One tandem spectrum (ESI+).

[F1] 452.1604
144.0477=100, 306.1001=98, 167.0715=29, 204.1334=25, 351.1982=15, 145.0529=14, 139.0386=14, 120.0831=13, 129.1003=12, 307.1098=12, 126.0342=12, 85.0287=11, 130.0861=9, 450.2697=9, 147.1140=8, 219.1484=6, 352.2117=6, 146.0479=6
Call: Mass differences fit C6H10O4 to 306.1001. Fragments with one fitting formula: 85.0287 C4H5O2+. RT = 0.9 min

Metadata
Source given for the study: food metagenome
Mass spectrometer: maXis
This injection: material: Pine_nuts_Pignolias; setting: solid material, frozen; extract: ethanol-water (19:1); method: C18 reverse phase UHPLC, ESI positive, Bruker maXis impact HD; food category: food_source_plant
Study: GFOP - Food - Beverage - Data set 1
Tags: GFOP, Food, Beverage, FoodOmics, untargeted metabolomics
